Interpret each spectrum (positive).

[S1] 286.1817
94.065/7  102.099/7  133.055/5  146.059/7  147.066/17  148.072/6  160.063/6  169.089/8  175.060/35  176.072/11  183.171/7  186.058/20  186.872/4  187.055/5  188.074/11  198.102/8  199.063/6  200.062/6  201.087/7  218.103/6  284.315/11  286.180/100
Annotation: The ion is C18H24NO2+. A better scan would help confirm this. RT 8.3 min.

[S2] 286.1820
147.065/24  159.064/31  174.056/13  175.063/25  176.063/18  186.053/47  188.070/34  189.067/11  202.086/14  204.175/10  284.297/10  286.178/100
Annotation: Ion C18H24NO2+, likely [M+H]+ of C18H23NO2; structure open. Likely class: Quinolines and derivatives. RT 8.3 min.
Annotated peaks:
174.056: C10H8NO2+ loss of C8H16
186.053: C11H8NO2+ loss of C7H16
188.070: C11H10NO2+ loss of C7H14
202.086: C12H12NO2+ loss of C6H12
204.175: C14H22N+ loss of C4H2O2
286.178: C18H24NO2+ (precursor)
Possible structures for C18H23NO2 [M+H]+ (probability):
1-hydroxy-2-(non-1-en-1-yl)quinolin-4-one, CCCCCCCC=Cc1cc(=O)c2ccccc2n1O: 0.15
CCCCCCCC=Cc1[nH]c2ccccc2c(=O)c1O (in silico): 0.08
3-(3-cyclohexylpropyl)-4-hydroxy-1H-quinolin-2-one, O=c1[nH]c2ccccc2c(O)c1CCCC1CCCCC1: 0.03
something else: 0.74

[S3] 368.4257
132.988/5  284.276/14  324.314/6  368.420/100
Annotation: Tentative composition C25H54N+. RT 8.1 min.

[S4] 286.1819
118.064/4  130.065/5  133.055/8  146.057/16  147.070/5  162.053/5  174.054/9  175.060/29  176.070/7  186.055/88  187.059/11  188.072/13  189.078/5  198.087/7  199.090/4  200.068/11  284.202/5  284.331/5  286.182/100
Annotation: Reads as calcium adduct ion (CaC15H29NNa+). RT 7.6 min.

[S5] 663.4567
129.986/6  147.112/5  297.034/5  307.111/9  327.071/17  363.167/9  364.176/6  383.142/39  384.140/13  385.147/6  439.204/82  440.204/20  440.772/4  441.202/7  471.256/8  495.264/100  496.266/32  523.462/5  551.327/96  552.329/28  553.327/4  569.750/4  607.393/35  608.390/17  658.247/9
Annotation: Likely Tris(2,4-di-tert-butylphenyl)phosphate, CC(C)(C)c1ccc(OP(=O)(Oc2ccc(C(C)(C)C)cc2C(C)(C)C)Oc2ccc(C(C)(C)C)cc2C(C)(C)C)c(C(C)(C)C)c1 or a close isomer (C42H63O4P, [M+H]+). RT 8.7 min.
Annotated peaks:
383.142: C22H24O4P+
439.204: C26H32O4P+
495.264: C30H40O4P+ loss of C12H24
551.327: C34H48O4P+ loss of C8H16
607.393: C38H56O4P+ loss of C4H8
Possible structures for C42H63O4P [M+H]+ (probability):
Tris(2,4-di-tert-butylphenyl)phosphate, CC(C)(C)c1ccc(OP(=O)(Oc2ccc(C(C)(C)C)cc2C(C)(C)C)Oc2ccc(C(C)(C)C)cc2C(C)(C)C)c(C(C)(C)C)c1: 0.43
something else: 0.57

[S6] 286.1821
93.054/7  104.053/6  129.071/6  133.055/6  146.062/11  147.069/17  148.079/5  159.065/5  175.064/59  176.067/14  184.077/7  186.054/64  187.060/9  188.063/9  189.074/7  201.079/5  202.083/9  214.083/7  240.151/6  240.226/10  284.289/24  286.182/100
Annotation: Tentative composition C18H24NO2+. A better scan would help confirm this. RT 7.8 min.
Annotated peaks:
129.071: C10H9+ loss of C8H15NO2
184.077: C12H10NO+ loss of C6H14O
186.054: C11H8NO2+ loss of C7H16
286.182: C18H24NO2+ (precursor)
Possible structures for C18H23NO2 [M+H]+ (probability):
1-hydroxy-2-(non-1-en-1-yl)quinolin-4-one, CCCCCCCC=Cc1cc(=O)c2ccccc2n1O: 0.09
CCCCCC=CCc1c(C)c(O)c2ccccc2[n+]1[O-]: 0.04
something else: 0.87

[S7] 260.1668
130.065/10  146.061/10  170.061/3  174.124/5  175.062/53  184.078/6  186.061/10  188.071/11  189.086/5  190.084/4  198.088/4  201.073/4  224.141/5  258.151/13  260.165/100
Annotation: Reads as calcium adduct ion (CaC15H26N+). RT 7.7 min.

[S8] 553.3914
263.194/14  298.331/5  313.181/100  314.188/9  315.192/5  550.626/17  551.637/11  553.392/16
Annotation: Tentative composition C30H58NaO5S+. A better scan would help confirm this. RT 7.6 min.
Possible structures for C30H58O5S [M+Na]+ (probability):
Didodecyl 3,3'-sulphinylbispropionate, CCCCCCCCCCCCOC(=O)CC[S+]([O-])CCC(=O)OCCCCCCCCCCCC: 0.24
something else: 0.76

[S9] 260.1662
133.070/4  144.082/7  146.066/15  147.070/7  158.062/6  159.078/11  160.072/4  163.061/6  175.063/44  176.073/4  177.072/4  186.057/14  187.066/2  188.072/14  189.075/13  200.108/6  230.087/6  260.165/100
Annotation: [M+H]+ of C16H21NO2; best candidate, uncertain: 2-heptyl-3-hydroxy-4(1H)-Quinolone, CCCCCCCc1nc2ccccc2c(O)c1O. RT 7.6 min.
Annotated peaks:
144.082: C10H10N+ loss of C6H12O2
188.072: C11H10NO2+ loss of C5H12
200.108: C13H14NO+ loss of C3H8O
260.165: C16H22NO2+ (precursor)
Possible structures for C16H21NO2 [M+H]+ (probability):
2-heptyl-3-hydroxy-4(1H)-Quinolone, CCCCCCCc1nc2ccccc2c(O)c1O: 0.52
something else: 0.48

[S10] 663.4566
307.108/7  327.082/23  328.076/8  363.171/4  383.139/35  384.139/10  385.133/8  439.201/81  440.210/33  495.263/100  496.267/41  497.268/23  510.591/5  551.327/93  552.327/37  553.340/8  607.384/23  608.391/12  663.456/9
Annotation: [M+H]+ of C42H63O4P, probably Tris(2,4-di-tert-butylphenyl)phosphate, CC(C)(C)c1ccc(OP(=O)(Oc2ccc(C(C)(C)C)cc2C(C)(C)C)Oc2ccc(C(C)(C)C)cc2C(C)(C)C)c(C(C)(C)C)c1. Likely class: Organic phosphoric acids and derivatives. RT 8.5 min.
Annotated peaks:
383.139: C22H24O4P+
439.201: C26H32O4P+
495.263: C30H40O4P+ loss of C12H24
551.327: C34H48O4P+ loss of C8H16
553.340: C34H50O4P+ loss of C8H14
607.384: C38H56O4P+ loss of C4H8
663.456: C42H64O4P+ (precursor)
Possible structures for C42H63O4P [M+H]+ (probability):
Tris(2,4-di-tert-butylphenyl)phosphate, CC(C)(C)c1ccc(OP(=O)(Oc2ccc(C(C)(C)C)cc2C(C)(C)C)Oc2ccc(C(C)(C)C)cc2C(C)(C)C)c(C(C)(C)C)c1: 0.83
something else: 0.17

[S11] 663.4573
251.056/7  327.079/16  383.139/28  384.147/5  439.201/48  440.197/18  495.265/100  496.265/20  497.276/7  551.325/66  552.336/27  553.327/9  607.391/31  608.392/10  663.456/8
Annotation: [M+H]+ of C42H63O4P, probably Tris(2,4-di-tert-butylphenyl)phosphate, CC(C)(C)c1ccc(OP(=O)(Oc2ccc(C(C)(C)C)cc2C(C)(C)C)Oc2ccc(C(C)(C)C)cc2C(C)(C)C)c(C(C)(C)C)c1. RT 8.6 min.
Annotated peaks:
383.139: C22H24O4P+
439.201: C26H32O4P+
495.265: C30H40O4P+ loss of C12H24
497.276: C30H42O4P+ loss of C12H22
551.325: C34H48O4P+ loss of C8H16
607.391: C38H56O4P+ loss of C4H8
663.456: C42H64O4P+ (precursor)
Possible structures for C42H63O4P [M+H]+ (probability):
Tris(2,4-di-tert-butylphenyl)phosphate, CC(C)(C)c1ccc(OP(=O)(Oc2ccc(C(C)(C)C)cc2C(C)(C)C)Oc2ccc(C(C)(C)C)cc2C(C)(C)C)c(C(C)(C)C)c1: 0.84
something else: 0.16

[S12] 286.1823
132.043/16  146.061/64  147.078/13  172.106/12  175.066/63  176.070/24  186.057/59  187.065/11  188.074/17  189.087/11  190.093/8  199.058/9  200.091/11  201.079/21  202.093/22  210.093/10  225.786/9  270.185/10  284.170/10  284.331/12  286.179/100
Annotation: Tentative composition C18H24NO2+. A better scan would help confirm this. RT 7.5 min.

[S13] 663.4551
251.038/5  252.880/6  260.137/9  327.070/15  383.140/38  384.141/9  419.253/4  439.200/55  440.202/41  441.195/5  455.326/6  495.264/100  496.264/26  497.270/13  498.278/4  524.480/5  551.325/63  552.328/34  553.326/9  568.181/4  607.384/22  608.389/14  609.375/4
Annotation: [M+H]+ of C42H63O4P, probably Tris(2,4-di-tert-butylphenyl)phosphate, CC(C)(C)c1ccc(OP(=O)(Oc2ccc(C(C)(C)C)cc2C(C)(C)C)Oc2ccc(C(C)(C)C)cc2C(C)(C)C)c(C(C)(C)C)c1. RT 8.4 min.
Annotated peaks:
383.140: C22H24O4P+
439.200: C26H32O4P+
495.264: C30H40O4P+ loss of C12H24
551.325: C34H48O4P+ loss of C8H16
607.384: C38H56O4P+ loss of C4H8
Possible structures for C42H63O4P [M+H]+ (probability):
Tris(2,4-di-tert-butylphenyl)phosphate, CC(C)(C)c1ccc(OP(=O)(Oc2ccc(C(C)(C)C)cc2C(C)(C)C)Oc2ccc(C(C)(C)C)cc2C(C)(C)C)c(C(C)(C)C)c1: 0.83
something else: 0.17

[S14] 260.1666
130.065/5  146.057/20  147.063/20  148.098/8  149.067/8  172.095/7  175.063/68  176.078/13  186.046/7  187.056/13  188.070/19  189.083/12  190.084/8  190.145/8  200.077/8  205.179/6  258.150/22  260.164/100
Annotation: Likely 2-heptyl-3-hydroxy-4(1H)-Quinolone, CCCCCCCc1nc2ccccc2c(O)c1O or a close isomer (C16H21NO2, [M+H]+). RT 7.6 min.

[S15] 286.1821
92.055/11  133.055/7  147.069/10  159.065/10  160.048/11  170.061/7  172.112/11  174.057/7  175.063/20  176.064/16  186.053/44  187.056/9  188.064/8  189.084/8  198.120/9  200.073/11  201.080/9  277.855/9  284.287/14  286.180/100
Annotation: Tentative composition C18H24NO2+. A better scan would help confirm this. RT 8.0 min.

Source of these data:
Source: Pseudomonas aeruginosa
Acquired on: microTOF LC
Study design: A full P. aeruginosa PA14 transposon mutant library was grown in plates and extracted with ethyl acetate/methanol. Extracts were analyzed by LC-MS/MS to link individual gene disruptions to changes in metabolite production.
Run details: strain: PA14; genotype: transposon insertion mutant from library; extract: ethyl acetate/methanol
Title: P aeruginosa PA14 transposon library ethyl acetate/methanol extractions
